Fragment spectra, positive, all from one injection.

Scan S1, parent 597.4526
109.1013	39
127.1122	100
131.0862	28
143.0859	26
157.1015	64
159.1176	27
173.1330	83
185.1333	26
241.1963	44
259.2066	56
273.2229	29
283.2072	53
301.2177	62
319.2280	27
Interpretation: Small ions: 109.1013 C8H13+. RT 20.0 min.

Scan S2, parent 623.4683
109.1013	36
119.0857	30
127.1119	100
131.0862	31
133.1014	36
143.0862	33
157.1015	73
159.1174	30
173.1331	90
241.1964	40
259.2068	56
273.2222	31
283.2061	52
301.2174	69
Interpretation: Small ions: 119.0857 C9H11+, 109.1013 C8H13+. RT 20.4 min.

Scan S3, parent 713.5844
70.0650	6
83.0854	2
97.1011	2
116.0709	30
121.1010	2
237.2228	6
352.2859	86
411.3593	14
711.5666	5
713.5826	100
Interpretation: Small ions: 116.0709 C5H10NO2+, 70.0650 C4H8N+. RT 19.7 min.

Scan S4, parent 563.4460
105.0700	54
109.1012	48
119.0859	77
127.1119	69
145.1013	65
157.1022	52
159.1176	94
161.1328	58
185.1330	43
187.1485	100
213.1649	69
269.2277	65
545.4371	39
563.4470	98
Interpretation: Small ions: 161.1328 C12H17+, 119.0859 C9H11+, 109.1012 C8H13+, 105.0700 C8H9+. RT 19.9 min.

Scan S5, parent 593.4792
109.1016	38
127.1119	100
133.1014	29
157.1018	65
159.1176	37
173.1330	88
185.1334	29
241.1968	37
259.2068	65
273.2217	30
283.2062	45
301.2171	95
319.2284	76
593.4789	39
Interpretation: Small ions: 109.1016 C8H13+. RT 19.9 min.

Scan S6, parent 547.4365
109.1014	44	C8H13+
127.1119	100
131.0861	35
143.0855	35
145.1013	30
157.1017	71
159.1172	31
171.1173	29
173.1332	98
185.1336	33
241.1956	41	C18H25+
259.2063	48
283.2059	54	C20H27O+
301.2169	61	C20H29O2+
Interpretation: Ion formula probably C34H59O5+. Estimated probability 0.57. RT 20.4 min.

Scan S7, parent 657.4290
105.0702	35	C8H9+
109.1014	67	C8H13+
127.1122	32
159.1172	46
161.0736	41	C6H13N2OS+
173.1330	35
185.1331	40
241.1951	41	C18H25+
283.2068	57
295.1836	87	C16H27N2OS+
309.1989	52	C17H29N2OS+
337.1942	100
402.2795	82	C28H36NO+
420.2911	66	C25H42NO2S+
Interpretation: Ion formula probably C38H61N2O5S+. Estimated probability 0.57. RT 19.7 min.

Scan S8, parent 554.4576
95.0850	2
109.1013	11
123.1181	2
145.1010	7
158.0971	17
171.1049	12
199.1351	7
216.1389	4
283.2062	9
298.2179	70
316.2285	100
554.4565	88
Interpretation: Small ions: 109.1013 C8H13+. RT 19.7 min.

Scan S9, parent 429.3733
81.0700	4
95.0853	5	C7H11+
135.0806	6	C9H11O+
137.0964	8	C9H13O+
149.0965	16	C10H13O+
163.1124	20
165.0915	100	C10H13O2+
175.1127	6
177.0918	19
191.1072	15
201.1278	4
205.1234	14
219.1380	5	C14H19O2+
429.3733	76	precursor
Interpretation: Composition C29H49O2+; not identified further. Likely class: Prenol lipids. A better scan would help confirm this. Estimated probability 0.94. RT 20.4 min.
Ranked candidates for C29H48O2 [M+H]+: C=C(C)CCCC(C)CCCC(C)CCCC1(C)CCc2c(C)c(O)c(C)c(C)c2O1: 0.30 | C=C(C)C(CCC(C)CCCC(C)C)CCC1(C)CCc2c(C)c(O)c(C)c(C)c2O1: 0.03 | not listed: 0.67

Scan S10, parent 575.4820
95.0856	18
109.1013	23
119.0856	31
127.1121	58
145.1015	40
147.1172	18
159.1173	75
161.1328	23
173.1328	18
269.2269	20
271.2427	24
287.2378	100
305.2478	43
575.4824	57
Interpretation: Small ions: 161.1328 C12H17+, 119.0856 C9H11+, 109.1013 C8H13+, 95.0856 C7H11+. RT 20.2 min.

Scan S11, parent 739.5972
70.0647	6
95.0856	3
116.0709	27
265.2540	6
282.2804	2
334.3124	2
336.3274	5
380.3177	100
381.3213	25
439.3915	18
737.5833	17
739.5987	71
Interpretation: Small ions: 116.0709 C5H10NO2+, 70.0647 C4H8N+. Candidate ion formulas, none certain: C46H79N2O5+ 0.18. RT 20.1 min.

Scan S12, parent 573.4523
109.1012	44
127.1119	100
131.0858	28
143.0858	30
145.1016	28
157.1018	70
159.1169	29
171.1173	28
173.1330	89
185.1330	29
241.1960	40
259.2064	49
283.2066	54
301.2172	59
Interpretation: Small ions: 109.1012 C8H13+. RT 20.5 min.

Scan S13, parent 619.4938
109.1014	30	C8H13+
127.1119	92
143.0864	24
147.1172	26
157.1015	45
173.1327	74
185.1328	28
241.1954	36	C18H25+
259.2069	66
273.2216	29	C19H29O+
283.2076	37
301.2169	100	C20H29O2+
319.2274	79	C20H31O3+
619.4933	39	precursor
Interpretation: Ion formula probably C38H67O6+. Estimated probability 0.84. RT 20.0 min.

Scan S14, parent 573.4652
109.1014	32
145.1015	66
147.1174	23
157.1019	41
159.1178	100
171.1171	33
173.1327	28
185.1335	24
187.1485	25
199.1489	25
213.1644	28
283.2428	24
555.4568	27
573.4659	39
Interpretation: Small ions: 109.1014 C8H13+. RT 19.9 min.

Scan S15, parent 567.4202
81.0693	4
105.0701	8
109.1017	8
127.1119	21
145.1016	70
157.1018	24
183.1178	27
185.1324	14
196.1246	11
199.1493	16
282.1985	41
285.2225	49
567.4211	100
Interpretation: Small ions: 109.1017 C8H13+, 105.0701 C8H9+, 81.0693 C6H9+. RT 20.0 min.

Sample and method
Organism: Dictyota pinnatifida
MS platform: impact II
Preparation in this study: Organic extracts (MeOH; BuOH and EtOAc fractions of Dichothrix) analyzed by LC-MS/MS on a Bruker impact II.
Dataset: Sea Urchin Feeding studies
Tags: cyanobacteria, algae, sea urchin, molassamide, dictyol B
Repository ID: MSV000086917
